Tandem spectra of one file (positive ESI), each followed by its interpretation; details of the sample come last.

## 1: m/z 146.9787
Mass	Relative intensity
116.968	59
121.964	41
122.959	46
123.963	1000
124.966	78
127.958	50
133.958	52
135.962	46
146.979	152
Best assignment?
Reads as inorganic or metal-containing ion. Confidence 0.80. RT = 10.3 min

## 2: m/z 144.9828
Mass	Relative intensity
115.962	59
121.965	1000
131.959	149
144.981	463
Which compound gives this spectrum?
Reads as inorganic or metal-containing ion. Confidence 0.80. RT = 10.3 min

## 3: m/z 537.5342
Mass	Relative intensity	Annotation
123.937	51
203.058	64
281.292	226
282.278	1000	C18H36NO+
283.240	64
283.288	62
299.305	267	C18H39N2O+
369.131	68
388.016	60
467.163	56
497.018	81
512.381	77
535.375	53
537.534	765	precursor
Identity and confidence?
Ion C34H69N2O2+, likely [M+H]+ of C34H68N2O2; structure open. Class: Fatty Acyls. Confidence 0.79. RT = 10.3 min.
Candidates for C34H68N2O2 [M+H]+, with the chance of each: N-[2-(hexadecanoylamino)ethyl]hexadecanamide, CCCCCCCCCCCCCCCC(=O)NCCNC(=O)CCCCCCCCCCCCCCC: 0.38; 2-hexyl-N-[2-(2-hexyldecanoylamino)ethyl]decanamide, CCCCCCCCC(CCCCCC)C(=O)NCCNC(=O)C(CCCCCC)CCCCCCCC: 0.08; none of these: 0.54

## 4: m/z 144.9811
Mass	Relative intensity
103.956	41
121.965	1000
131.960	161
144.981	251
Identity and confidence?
Reads as inorganic or metal-containing ion. Confidence 0.80. RT = 10.4 min

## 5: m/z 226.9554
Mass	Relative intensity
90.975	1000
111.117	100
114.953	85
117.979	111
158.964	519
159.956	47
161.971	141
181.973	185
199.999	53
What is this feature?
Reads as inorganic or metal-containing ion. Confidence 0.80. RT = 10.4 min

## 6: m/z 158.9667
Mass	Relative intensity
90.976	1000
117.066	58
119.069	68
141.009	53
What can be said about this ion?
Reads as inorganic or metal-containing ion. Confidence 0.65. RT = 10.5 min
